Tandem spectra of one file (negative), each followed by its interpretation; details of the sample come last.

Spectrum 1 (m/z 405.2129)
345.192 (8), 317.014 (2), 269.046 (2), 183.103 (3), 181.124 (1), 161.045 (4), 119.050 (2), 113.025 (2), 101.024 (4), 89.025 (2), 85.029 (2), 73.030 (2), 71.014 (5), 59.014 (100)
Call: Likely formula C19H34O9 ([M-H]-, ion C19H33O9-). Energy setting: 27.5.
Fragment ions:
59.014 C2H3O2-
71.014 C3H3O2-
101.024 C4H5O3-
345.192 C17H29O7- (C2H4O2 lost)

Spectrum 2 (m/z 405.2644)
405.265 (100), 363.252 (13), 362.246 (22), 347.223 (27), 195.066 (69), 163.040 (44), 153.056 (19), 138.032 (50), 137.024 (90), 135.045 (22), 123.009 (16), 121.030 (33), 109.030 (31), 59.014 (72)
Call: Tentatively [4-hydroxy-2-methoxy-6-(2-oxopentadecyl)phenyl] acetate, CCCCCCCCCCCCCC(=O)Cc1cc(O)cc(OC)c1OC(C)=O or a related isomer (C24H38O5, [M-H]-). Energy setting: 27.5.
Candidates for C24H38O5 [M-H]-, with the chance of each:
0.57 [4-hydroxy-2-methoxy-6-(2-oxopentadecyl)phenyl] acetate, CCCCCCCCCCCCCC(=O)Cc1cc(O)cc(OC)c1OC(C)=O
0.43 something else
Fragment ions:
59.014 C2H3O2-
109.030 C6H5O2-
121.030 C7H5O2-
135.045 C8H7O2-
137.024 C7H5O3-
138.032 C7H6O3-•
153.056 C8H9O3-
163.040 C9H7O3-
195.066 C10H11O4-
347.223 C21H31O4- (C3H6O lost)
362.246 C22H34O4-•
405.265 C24H37O5- precursor

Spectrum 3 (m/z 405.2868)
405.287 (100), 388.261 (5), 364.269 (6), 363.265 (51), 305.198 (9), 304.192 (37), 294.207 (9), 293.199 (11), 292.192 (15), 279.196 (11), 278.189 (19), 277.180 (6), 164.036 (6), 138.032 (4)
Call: Ion formula probably C22H37N4O3-. Energy setting: 27.5.
Fragment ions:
164.036 C8H6NO3-
277.180 C17H25O3-
279.196 C17H27O3-
292.192 C17H26NO3-
294.207 C17H28NO3-
304.192 C18H26NO3-
305.198 C16H25N4O2-
363.265 C21H35N2O3- (CH2N2 lost)
388.261 C22H34N3O3- (NH3 lost)
405.287 C22H37N4O3- precursor

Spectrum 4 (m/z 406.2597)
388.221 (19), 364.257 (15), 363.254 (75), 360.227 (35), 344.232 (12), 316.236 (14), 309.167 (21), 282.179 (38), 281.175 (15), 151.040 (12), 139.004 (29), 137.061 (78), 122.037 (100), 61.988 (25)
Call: Ion formula probably C23H36NO5-. Energy setting: 27.5.
Fragment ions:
122.037 C7H6O2-•
137.061 C8H9O2-
151.040 C8H7O3-
281.175 C16H25O4-
363.254 C22H35O4- (HNCO lost)

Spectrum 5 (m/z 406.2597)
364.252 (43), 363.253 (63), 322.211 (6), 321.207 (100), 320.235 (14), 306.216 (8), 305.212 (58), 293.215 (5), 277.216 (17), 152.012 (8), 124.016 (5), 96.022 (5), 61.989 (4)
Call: Ion formula probably C23H36NO5-. Energy setting: 27.5.
Fragment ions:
305.212 C19H29O3-
320.235 C20H32O3-•
321.207 C19H29O4- (C4H7NO lost)
363.253 C22H35O4- (HNCO lost)

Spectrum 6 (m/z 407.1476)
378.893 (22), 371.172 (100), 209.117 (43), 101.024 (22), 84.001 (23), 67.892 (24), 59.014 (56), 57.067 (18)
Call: Neutral losses: HCl to 371.172. Small ions: 101.024 C4H5O3-, 59.014 C2H3O2-. Energy setting: 27.5.

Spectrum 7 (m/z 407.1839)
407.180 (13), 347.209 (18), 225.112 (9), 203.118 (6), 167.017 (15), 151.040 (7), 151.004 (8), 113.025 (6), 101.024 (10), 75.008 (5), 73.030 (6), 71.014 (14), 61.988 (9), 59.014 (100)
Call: Small ions: 113.025 C5H5O3-, 101.024 C4H5O3-, 73.030 C3H5O2-, 71.014 C3H3O2-, 59.014 C2H3O2-. Energy setting: 27.5.

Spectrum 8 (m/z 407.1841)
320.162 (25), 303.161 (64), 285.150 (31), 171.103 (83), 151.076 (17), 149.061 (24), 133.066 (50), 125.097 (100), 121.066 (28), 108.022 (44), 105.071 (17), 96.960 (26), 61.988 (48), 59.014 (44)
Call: Small ions: 171.103 C9H15O3-, 125.097 C8H13O-, 121.066 C8H9O-, 105.071 C8H9-, 59.014 C2H3O2-. Energy setting: 27.5.

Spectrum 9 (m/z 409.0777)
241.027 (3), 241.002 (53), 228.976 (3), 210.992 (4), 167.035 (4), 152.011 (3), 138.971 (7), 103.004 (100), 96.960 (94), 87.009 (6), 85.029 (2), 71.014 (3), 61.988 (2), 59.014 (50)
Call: Small ions: 103.004 C3H3O4-, 87.009 C3H3O3-, 59.014 C2H3O2-. Energy setting: 27.5.

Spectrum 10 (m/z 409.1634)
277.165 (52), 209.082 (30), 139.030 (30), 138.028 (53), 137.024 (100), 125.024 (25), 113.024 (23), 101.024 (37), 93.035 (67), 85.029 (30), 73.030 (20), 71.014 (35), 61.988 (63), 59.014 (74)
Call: Small ions: 125.024 C6H5O3-, 113.024 C5H5O3-, 101.024 C4H5O3-, 93.035 C6H5O-, 85.029 C4H5O2-, 73.030 C3H5O2-, 71.014 C3H3O2-, 59.014 C2H3O2-. Often a marker: 113.024 (hexuronic acid or hexose fragment), 93.035 (phenolate); isomers are possible. Energy setting: 27.5.

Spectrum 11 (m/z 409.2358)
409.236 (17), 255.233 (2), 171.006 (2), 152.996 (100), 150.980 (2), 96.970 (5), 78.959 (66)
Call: Probably LPA 16:0, C19H39O7P, as [M-H]-. Energy setting: 27.5.
Fragment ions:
78.959 O3P-
96.970 H2O4P-
152.996 C3H6O5P-
409.236 C19H38O7P- precursor

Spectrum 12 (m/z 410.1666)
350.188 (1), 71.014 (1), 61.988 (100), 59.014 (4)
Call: Ion formula probably C16H28NO11-. Energy setting: 27.5.

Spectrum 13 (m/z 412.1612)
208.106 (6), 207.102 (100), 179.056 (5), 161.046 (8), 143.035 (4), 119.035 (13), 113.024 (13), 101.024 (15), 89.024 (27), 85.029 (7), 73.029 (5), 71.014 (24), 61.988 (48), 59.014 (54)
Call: Tentative formulas, best first: C19H26NO9-, score 0.87. If C19H26NO9-: fragment formulas: 207.102 C12H15O3-, 179.056 C6H11O6-, 161.046 C6H9O5-, 119.035 C4H7O4-, 113.024 C5H5O3-, 101.024 C4H5O3-, 89.024 C3H5O3-, 85.029 C4H5O2-, 73.029 C3H5O2-, 71.014 C3H3O2-, 59.014 C2H3O2-. Energy setting: 27.5.

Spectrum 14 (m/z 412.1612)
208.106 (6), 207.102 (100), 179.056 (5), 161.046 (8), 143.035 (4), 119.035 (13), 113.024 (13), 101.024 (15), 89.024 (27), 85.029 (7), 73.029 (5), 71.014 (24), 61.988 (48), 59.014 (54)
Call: Tentative formulas, best first: C19H26NO9-, score 0.87. If C19H26NO9-: peaks explained: 207.102 C12H15O3-, 179.056 C6H11O6-, 161.046 C6H9O5-, 119.035 C4H7O4-, 113.024 C5H5O3-, 101.024 C4H5O3-, 89.024 C3H5O3-, 85.029 C4H5O2-, 73.029 C3H5O2-, 71.014 C3H3O2-, 59.014 C2H3O2-. Energy setting: 27.5.

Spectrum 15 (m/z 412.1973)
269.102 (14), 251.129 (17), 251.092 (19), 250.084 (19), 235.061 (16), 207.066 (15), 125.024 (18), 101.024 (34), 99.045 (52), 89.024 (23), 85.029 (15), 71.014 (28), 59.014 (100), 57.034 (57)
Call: Tentative formulas, best first: C20H30NO8-, score 0.87. If C20H30NO8-: fragments: 269.102 C13H17O6-, 251.129 C14H19O4-, 251.092 C13H15O5-, 235.061 C12H11O5-, 207.066 C11H11O4-, 125.024 C6H5O3-, 101.024 C4H5O3-, 99.045 C5H7O2-, 89.024 C3H5O3-, 85.029 C4H5O2-, 71.014 C3H3O2-, 59.014 C2H3O2-, 57.034 C3H5O-. Energy setting: 27.5.

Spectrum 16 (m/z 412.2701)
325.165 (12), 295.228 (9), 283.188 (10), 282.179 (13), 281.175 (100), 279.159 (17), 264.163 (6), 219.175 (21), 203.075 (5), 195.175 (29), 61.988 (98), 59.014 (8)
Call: Ion formula probably C22H38NO6-. Energy setting: 27.5.
Fragment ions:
59.014 C2H3O2-
195.175 C13H23O-
219.175 C15H23O-
279.159 C16H23O4-
295.228 C18H31O3-
325.165 C17H25O6- (C5H13N lost)

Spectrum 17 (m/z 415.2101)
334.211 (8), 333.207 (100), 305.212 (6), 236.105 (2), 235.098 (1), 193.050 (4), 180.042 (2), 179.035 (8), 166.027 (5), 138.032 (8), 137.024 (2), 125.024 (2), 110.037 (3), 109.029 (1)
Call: Not annotated. Energy setting: 27.5.

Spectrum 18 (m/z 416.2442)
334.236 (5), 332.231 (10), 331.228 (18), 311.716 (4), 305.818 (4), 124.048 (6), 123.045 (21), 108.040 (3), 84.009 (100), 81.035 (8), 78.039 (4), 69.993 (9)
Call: Ion formula probably C24H34NO5-. Energy setting: 27.5.
Fragment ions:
69.993 C2NO2-
81.035 C5H5O-
84.009 C3H2NO2-
123.045 C7H7O2-
331.228 C21H31O3- (C3H3NO2 lost)

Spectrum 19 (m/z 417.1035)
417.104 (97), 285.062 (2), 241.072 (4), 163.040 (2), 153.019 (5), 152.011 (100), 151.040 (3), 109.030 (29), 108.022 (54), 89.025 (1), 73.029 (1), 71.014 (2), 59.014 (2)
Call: Tentatively O=C(O)c1cc(OC2OCC(O)C(O)C2OC2OCC(O)(CO)C2O)ccc1O or a related isomer (C17H22O12, [M-H]-). Energy setting: 27.5.
Candidates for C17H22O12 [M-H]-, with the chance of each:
0.30 O=C(O)c1cc(OC2OCC(O)C(O)C2OC2OCC(O)(CO)C2O)ccc1O
0.70 something else
Fragment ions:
108.022 C6H4O2-•
109.030 C6H5O2-
152.011 C7H4O4-•
153.019 C7H5O4-
417.104 C17H21O12- precursor

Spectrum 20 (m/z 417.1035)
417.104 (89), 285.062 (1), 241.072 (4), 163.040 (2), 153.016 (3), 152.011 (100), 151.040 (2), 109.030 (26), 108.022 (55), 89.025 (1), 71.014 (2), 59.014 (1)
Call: Tentatively O=C(O)c1cc(OC2OCC(O)C(O)C2OC2OCC(O)(CO)C2O)ccc1O or a related isomer (C17H22O12, [M-H]-). Energy setting: 27.5.
Candidates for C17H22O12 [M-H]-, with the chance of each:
0.30 O=C(O)c1cc(OC2OCC(O)C(O)C2OC2OCC(O)(CO)C2O)ccc1O
0.70 something else
Fragment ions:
108.022 C6H4O2-•
109.030 C6H5O2-
152.011 C7H4O4-•
241.072 C11H13O6-
417.104 C17H21O12- precursor

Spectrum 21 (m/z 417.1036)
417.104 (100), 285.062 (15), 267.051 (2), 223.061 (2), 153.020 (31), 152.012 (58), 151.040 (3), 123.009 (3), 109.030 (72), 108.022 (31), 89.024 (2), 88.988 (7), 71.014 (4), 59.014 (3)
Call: Tentatively O=C(O)c1cc(OC2OCC(O)C(O)C2OC2OCC(O)(CO)C2O)ccc1O or a related isomer (C17H22O12, [M-H]-). Energy setting: 27.5.
Candidates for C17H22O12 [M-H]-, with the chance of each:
0.30 O=C(O)c1cc(OC2OCC(O)C(O)C2OC2OCC(O)(CO)C2O)ccc1O
0.70 something else
Fragment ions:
71.014 C3H3O2-
88.988 C2HO4-
108.022 C6H4O2-•
109.030 C6H5O2-
152.012 C7H4O4-•
153.020 C7H5O4-
285.062 C12H13O8-
417.104 C17H21O12- precursor

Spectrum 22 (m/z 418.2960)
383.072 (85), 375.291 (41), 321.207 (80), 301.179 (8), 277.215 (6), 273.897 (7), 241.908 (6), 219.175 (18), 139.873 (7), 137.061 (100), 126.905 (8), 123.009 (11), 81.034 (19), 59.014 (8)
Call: Ion formula probably C25H40NO4-. Energy setting: 27.5.
Candidates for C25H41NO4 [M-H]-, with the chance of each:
0.17 CC(CCC(=O)O)C1CCC2C3CCC4CC(OC(N)=O)CCC4(C)C3CCC12C
0.83 something else
Fragment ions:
59.014 C2H3O2-
81.034 C5H5O-
137.061 C8H9O2-
219.175 C15H23O-
321.207 C19H29O4- (C6H11N lost)
375.291 C24H39O3- (HNCO lost)

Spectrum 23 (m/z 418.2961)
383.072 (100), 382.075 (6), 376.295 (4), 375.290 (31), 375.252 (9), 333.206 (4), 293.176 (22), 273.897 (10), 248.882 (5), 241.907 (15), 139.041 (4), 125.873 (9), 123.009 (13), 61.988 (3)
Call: Ion formula probably C25H40NO4-. Much of the strong signal is not assigned to this ion. Energy setting: 27.5.

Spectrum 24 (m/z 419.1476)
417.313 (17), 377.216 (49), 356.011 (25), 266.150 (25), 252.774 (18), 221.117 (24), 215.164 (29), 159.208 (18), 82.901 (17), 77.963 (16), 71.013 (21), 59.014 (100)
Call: Small ions: 71.013 C3H3O2-, 59.014 C2H3O2-. Energy setting: 27.5.

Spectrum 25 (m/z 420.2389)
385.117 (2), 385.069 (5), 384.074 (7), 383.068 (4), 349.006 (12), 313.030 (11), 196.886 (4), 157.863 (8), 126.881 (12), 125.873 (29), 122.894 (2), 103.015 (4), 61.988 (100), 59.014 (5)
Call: Ion formula probably C23H34NO6-. Energy setting: 27.5.
Fragment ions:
59.014 C2H3O2-

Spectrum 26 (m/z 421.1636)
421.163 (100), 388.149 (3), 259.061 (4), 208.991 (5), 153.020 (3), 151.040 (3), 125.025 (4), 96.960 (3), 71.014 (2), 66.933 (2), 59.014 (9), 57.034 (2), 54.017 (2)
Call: Small ions: 151.040 C8H7O3-, 125.025 C6H5O3-, 71.014 C3H3O2-, 59.014 C2H3O2-, 57.034 C3H5O-. Energy setting: 27.5.

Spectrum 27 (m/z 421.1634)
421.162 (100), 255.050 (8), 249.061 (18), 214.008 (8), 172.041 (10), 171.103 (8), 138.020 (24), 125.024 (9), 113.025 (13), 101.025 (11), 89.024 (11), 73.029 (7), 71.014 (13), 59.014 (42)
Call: Small ions: 171.103 C9H15O3-, 125.024 C6H5O3-, 113.025 C5H5O3-, 101.025 C4H5O3-, 89.024 C3H5O3-, 73.029 C3H5O2-, 71.014 C3H3O2-, 59.014 C2H3O2-. Often a marker: 113.025 (hexuronic acid or hexose fragment), 89.024 (lactate); isomers are possible. Energy setting: 27.5.

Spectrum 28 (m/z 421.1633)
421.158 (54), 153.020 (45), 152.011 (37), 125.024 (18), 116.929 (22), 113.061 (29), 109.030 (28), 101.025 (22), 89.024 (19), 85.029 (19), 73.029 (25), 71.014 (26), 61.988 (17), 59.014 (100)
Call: Tentative formulas, best first: C18H30O9P-, score 0.65. If C18H30O9P-: assigned ions: 153.020 C7H5O4-, 125.024 C6H5O3-, 113.061 C6H9O2-, 109.030 C6H5O2-, 101.025 C4H5O3-, 89.024 C3H5O3-, 85.029 C4H5O2-, 73.029 C3H5O2-, 71.014 C3H3O2-, 59.014 C2H3O2-. Energy setting: 27.5.

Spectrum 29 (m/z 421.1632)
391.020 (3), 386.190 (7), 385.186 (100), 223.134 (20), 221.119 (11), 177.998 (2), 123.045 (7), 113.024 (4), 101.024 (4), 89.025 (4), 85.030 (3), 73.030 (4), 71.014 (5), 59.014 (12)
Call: Likely formula C19H30O8 ([M+Cl]-, ion C19H30ClO8-). Energy setting: 27.5.
Fragment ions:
59.014 C2H3O2-
71.014 C3H3O2-
73.030 C3H5O2-
101.024 C4H5O3-
113.024 C5H5O3-
123.045 C7H7O2-
221.119 C13H17O3-
223.134 C13H19O3-
385.186 C19H29O8- (HCl lost)

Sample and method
Source given for the study: Ardisia japonica
Acquired on: Q Exactive
Project: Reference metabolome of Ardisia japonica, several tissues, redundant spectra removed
